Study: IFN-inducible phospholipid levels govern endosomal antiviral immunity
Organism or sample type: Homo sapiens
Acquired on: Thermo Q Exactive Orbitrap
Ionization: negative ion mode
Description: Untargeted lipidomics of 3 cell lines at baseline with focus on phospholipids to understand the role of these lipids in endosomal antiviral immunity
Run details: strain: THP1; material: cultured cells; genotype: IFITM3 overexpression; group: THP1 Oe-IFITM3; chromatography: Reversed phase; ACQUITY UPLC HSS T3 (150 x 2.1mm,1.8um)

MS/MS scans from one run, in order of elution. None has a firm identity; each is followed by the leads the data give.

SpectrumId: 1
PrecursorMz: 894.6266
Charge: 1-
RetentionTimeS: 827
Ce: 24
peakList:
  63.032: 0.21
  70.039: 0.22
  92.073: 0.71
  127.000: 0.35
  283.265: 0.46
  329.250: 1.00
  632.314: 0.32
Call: Tentative composition C50H89NO10P-.

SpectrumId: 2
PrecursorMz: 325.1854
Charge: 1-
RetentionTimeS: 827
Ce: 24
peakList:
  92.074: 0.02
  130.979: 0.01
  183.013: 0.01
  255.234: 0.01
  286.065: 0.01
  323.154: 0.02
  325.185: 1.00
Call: C18H29O3S-; most likely C18H30O3S as [M-H]-. No structure assigned.

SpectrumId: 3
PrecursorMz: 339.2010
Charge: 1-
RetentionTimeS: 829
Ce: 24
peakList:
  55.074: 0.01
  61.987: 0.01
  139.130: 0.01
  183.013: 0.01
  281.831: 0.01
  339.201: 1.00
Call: Tentative composition C19H31O3S-. A better scan would help confirm this.

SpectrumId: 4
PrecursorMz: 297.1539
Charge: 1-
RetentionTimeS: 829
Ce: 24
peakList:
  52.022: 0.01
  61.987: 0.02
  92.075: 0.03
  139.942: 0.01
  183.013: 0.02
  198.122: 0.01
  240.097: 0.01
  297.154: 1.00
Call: The ion is C16H25O3S-. A better scan would help confirm this.

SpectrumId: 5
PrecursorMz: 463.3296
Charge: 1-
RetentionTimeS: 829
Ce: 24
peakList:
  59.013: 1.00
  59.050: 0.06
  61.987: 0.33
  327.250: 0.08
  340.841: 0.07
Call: Tentative composition C24H47O8-.

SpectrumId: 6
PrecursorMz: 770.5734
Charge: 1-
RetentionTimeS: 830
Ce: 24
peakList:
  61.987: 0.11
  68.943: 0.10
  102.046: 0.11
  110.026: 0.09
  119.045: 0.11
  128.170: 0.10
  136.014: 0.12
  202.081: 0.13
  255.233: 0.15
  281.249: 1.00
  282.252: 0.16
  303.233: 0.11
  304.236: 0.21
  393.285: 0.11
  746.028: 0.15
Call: Tentative composition C43H81NO8P-.
Peak assignments: 303.233 C20H31O2- | 281.249 C18H33O2- | 255.233 C16H31O2-

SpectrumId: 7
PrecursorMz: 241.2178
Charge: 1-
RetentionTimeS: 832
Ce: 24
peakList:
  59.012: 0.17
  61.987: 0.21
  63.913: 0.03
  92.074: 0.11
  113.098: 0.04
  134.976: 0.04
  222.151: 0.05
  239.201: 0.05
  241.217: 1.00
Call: Tentative composition C15H29O2-. May be an in-source fragment.

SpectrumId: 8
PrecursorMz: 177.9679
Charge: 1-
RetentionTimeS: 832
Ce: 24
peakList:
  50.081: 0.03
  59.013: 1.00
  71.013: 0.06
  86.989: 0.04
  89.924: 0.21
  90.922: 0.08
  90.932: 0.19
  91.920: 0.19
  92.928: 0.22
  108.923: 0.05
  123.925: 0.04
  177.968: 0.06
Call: Reads as inorganic or metal-containing ion.

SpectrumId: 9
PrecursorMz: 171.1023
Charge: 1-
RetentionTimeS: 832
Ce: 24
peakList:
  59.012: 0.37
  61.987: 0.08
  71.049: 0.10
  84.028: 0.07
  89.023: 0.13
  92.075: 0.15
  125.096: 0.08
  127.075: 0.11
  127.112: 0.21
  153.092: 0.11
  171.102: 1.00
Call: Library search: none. No formula scored well. Losses from the precursor: CO2 to 127.112. The spectrum may be mixed.

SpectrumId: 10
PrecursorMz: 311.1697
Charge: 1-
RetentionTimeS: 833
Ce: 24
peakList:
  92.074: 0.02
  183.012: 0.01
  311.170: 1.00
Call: The ion is C17H27O3S-. A better scan would help confirm this.

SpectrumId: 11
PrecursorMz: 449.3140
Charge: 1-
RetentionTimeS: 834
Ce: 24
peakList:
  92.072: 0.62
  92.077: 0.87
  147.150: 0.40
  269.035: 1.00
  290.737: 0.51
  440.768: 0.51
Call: Tentative composition C23H45O8-. May be an in-source fragment. Much of the strong signal is not assigned to this ion.

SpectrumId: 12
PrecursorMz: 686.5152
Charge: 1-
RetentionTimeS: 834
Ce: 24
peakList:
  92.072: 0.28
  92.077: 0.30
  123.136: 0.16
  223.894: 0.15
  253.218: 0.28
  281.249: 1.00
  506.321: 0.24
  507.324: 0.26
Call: C38H73NO7P-; most likely C38H74NO7P as [M-H]-. No structure assigned. A better scan would help confirm this.
Peak assignments: 281.249 C18H33O2- | 253.218 C16H29O2- | 92.072 C3H10NO2-

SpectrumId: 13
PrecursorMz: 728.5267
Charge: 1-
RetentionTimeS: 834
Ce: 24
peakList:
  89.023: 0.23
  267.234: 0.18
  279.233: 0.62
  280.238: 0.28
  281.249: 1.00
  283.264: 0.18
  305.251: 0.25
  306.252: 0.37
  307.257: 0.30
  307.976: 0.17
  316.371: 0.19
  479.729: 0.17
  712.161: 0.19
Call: C40H75NO8P-; most likely C40H76NO8P as [M-H]-. No structure assigned.
Peak assignments: 283.264 C18H35O2- | 281.249 C18H33O2- | 279.233 C18H31O2- | 267.234 C17H31O2-

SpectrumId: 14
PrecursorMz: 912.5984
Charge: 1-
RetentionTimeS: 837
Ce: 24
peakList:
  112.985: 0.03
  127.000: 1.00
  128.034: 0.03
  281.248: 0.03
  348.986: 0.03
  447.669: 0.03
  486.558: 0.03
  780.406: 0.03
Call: The ion is C47H88NNaO12P-. This ion alone may not settle the call.

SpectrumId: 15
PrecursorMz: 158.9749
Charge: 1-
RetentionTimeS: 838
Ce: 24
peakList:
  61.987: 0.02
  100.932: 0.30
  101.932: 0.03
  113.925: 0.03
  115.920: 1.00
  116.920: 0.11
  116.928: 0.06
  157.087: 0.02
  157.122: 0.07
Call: Reads as inorganic or metal-containing ion.

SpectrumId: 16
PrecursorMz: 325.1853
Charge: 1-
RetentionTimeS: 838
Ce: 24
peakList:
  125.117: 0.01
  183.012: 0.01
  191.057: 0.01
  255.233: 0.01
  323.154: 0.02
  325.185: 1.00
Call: C18H29O3S-; most likely C18H30O3S as [M-H]-. No structure assigned.

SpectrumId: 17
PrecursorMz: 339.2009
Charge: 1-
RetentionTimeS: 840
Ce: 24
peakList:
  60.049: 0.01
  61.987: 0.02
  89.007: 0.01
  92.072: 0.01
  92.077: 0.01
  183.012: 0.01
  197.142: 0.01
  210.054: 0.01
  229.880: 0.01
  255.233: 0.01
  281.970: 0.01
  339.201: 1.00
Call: Tentative composition C19H31O3S-. A better scan would help confirm this.

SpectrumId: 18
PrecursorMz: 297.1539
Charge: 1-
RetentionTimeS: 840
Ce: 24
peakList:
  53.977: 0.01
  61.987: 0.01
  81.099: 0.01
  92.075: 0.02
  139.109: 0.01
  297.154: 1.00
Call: The ion is C16H25O3S-. A better scan would help confirm this.

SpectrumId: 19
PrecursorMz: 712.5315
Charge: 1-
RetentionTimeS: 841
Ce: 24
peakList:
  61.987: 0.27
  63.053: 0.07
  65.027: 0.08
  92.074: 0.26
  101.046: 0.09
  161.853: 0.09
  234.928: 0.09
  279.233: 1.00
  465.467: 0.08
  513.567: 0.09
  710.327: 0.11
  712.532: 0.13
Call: Tentative composition C40H75NO7P-.
Peak assignments: 712.532 C40H75NO7P- precursor | 279.233 C18H31O2-

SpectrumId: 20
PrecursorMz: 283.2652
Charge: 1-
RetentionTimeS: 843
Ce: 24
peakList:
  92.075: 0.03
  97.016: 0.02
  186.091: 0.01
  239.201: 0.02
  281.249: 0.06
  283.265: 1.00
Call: The ion is C18H35O2-. May be an in-source fragment.

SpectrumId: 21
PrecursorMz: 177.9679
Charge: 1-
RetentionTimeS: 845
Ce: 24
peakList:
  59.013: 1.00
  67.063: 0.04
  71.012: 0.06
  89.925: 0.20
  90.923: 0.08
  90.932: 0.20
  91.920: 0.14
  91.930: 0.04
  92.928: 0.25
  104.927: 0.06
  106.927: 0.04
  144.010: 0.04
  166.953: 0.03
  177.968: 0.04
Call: Reads as inorganic or metal-containing ion.

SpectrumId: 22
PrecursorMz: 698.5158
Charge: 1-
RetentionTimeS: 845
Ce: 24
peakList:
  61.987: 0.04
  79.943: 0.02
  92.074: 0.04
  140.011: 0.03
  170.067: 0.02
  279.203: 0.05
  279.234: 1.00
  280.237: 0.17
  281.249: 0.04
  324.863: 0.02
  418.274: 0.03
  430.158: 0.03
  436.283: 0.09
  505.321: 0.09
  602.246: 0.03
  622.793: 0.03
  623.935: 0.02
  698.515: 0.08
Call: C39H73NO7P-; most likely C39H74NO7P as [M-H]-. No structure assigned. A better scan would help confirm this.
Peak assignments: 698.515 C39H73NO7P- precursor | 279.234 C18H31O2-

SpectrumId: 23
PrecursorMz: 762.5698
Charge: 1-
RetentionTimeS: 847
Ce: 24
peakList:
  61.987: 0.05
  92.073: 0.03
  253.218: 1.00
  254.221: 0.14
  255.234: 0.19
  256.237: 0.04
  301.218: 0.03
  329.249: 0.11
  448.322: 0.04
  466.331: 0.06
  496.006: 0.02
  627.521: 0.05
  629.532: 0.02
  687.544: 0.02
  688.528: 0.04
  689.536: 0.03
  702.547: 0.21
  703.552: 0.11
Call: Tentatively the lipid PC O-32:1 (C40H80NO7P, [M+HCOO]-).
Peak assignments: 702.547 C39H77NO7P- loss of C2H4O2 | 466.331 C23H49NO6P- | 329.249 C22H33O2- | 255.234 C16H31O2- | 253.218 C16H29O2-

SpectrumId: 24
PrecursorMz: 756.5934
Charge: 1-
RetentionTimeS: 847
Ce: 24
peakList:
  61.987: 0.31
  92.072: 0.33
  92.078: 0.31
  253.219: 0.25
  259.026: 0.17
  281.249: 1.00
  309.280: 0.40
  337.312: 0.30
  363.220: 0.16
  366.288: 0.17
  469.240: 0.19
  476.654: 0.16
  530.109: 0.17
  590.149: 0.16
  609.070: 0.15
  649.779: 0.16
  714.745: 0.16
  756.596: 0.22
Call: Tentative composition C43H83NO7P-.

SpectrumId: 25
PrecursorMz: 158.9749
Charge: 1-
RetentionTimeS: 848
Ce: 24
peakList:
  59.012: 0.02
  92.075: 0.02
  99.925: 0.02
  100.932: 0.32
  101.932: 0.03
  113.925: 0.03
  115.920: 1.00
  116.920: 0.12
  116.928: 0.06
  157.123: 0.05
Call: Reads as inorganic or metal-containing ion.
